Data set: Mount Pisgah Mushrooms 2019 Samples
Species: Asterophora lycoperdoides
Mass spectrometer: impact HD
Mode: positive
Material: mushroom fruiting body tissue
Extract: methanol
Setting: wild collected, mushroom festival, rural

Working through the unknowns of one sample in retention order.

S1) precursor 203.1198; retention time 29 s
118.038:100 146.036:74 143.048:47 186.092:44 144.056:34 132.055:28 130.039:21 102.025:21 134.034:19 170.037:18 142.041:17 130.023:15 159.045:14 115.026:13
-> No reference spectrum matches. Formula: undetermined. Neutral losses: NH3 to 186.092.

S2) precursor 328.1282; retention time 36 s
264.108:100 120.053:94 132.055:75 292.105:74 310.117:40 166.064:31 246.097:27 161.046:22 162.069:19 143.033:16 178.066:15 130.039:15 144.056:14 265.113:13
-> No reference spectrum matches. Formula: undetermined. Neutral losses: H2O to 310.117. By mass alone: 132.055 C7H6N3+, 130.039 C7H4N3+.

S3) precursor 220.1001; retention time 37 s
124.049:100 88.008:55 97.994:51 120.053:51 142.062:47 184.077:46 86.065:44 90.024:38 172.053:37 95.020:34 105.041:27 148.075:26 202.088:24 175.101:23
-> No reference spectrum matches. Formula: undetermined.

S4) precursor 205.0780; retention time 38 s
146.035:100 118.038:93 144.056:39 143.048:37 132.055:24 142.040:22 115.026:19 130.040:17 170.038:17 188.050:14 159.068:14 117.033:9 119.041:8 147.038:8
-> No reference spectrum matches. Formula: undetermined.

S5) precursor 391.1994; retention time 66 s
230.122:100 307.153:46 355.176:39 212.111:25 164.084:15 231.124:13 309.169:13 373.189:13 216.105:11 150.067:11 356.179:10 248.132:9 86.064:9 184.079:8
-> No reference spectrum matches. Formula: undetermined. Neutral losses: H2O to 373.189.

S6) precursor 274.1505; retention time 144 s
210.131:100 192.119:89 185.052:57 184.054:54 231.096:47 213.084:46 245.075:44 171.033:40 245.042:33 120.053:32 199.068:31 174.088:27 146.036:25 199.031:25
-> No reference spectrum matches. Formula: undetermined.

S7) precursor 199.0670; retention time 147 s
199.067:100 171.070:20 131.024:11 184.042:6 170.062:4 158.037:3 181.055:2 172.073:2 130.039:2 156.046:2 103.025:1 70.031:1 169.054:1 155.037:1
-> Likely calcium adduct ion: CaC11H13N+. Estimated probability 0.52.

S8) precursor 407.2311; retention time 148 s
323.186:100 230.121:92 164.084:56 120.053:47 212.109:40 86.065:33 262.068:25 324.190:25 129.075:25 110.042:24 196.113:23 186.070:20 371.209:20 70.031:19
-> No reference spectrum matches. Formula: undetermined. Neutral losses: 2 H2O to 371.209.

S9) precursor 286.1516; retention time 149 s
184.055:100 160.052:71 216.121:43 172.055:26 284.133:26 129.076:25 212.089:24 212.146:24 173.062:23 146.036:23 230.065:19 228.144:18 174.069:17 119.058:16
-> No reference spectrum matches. Formula: undetermined.

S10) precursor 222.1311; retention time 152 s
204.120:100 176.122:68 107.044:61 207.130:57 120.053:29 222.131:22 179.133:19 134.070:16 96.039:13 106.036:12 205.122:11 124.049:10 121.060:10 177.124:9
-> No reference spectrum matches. Formula: undetermined. Neutral losses: H2O to 204.120.

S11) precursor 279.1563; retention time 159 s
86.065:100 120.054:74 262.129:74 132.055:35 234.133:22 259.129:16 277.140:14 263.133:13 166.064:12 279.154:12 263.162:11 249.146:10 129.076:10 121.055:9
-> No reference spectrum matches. Formula: undetermined. Neutral losses: NH3 to 262.129, CH2O to 249.146. By mass alone: 132.055 C7H6N3+.

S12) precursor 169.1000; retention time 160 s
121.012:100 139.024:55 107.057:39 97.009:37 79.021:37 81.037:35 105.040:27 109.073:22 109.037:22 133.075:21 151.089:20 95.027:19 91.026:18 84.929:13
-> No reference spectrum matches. Formula: undetermined. Neutral losses: H2O to 151.089.

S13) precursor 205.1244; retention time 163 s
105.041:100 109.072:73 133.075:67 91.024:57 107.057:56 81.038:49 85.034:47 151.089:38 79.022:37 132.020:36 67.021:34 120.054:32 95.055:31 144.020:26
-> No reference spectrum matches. Formula: undetermined.

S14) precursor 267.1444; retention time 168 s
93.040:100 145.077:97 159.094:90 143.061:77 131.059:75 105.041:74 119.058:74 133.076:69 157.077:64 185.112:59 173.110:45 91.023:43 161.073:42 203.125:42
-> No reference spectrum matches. Formula: undetermined. By mass alone: 133.076 C8H9N2+.

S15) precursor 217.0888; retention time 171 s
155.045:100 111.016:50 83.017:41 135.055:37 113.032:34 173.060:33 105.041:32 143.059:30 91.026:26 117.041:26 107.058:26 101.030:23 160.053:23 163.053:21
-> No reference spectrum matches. Formula: undetermined.

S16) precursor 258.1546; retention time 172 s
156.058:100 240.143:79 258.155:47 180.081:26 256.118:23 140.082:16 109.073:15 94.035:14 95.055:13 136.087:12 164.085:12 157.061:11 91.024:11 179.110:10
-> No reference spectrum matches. Formula: undetermined. Neutral losses: H2O to 240.143. By mass alone: 136.087 C7H10N3+.

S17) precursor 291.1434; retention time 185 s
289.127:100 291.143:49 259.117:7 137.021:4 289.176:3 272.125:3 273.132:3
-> Tentative composition C12H20N4NaO3+.

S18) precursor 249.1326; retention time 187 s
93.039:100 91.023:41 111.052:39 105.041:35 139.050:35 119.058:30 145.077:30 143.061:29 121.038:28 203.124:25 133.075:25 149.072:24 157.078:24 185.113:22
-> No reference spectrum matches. Formula: undetermined. By mass alone: 139.050 C6H7N2O2+, 133.075 C8H9N2+.

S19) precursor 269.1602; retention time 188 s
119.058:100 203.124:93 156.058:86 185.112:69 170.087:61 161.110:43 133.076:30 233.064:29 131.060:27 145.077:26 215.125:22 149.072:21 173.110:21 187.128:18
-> Tentative composition C12H21N4O3+. Another ion of the same compound would help confirm this. Much of the strong signal is not assigned to this ion.

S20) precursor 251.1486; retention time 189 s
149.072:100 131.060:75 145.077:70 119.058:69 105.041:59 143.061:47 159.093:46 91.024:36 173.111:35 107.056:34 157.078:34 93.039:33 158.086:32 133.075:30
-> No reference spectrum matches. Formula: undetermined. By mass alone: 131.060 C8H7N2+.

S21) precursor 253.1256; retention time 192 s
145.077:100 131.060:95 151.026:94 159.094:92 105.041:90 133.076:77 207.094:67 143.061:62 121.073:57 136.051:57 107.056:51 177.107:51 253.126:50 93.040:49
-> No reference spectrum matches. Formula: undetermined.

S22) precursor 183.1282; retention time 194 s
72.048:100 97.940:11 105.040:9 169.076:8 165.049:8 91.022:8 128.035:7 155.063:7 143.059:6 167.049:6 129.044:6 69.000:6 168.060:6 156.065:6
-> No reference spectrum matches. Formula: undetermined.

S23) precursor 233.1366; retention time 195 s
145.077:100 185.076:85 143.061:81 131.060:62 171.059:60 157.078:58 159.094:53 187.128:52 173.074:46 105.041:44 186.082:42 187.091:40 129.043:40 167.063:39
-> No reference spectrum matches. Formula: undetermined.

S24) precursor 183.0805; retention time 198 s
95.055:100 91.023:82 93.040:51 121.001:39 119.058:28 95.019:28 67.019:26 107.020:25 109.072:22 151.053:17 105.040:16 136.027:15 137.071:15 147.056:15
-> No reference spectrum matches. Formula: undetermined. Neutral losses: CH4O to 151.053.

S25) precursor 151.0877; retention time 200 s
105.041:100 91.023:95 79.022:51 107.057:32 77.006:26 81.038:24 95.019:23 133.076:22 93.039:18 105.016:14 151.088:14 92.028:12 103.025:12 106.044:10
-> Tentative composition C8H11N2O+. May be an in-source fragment. Much of the strong signal is not assigned to this ion.

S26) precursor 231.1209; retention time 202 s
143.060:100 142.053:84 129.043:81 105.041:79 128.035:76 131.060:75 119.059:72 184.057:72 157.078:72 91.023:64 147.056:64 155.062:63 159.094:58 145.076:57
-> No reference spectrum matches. Formula: undetermined.

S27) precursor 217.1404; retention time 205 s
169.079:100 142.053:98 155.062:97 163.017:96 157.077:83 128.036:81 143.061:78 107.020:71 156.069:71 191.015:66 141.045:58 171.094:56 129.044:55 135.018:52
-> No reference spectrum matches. Formula: undetermined.

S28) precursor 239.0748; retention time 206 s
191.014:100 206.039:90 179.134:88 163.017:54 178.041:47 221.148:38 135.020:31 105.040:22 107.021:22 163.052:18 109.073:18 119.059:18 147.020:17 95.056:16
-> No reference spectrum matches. Formula: undetermined.

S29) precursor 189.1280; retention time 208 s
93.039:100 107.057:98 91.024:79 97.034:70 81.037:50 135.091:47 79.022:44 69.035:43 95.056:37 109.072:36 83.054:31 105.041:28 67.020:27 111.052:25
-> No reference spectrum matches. Formula: undetermined.
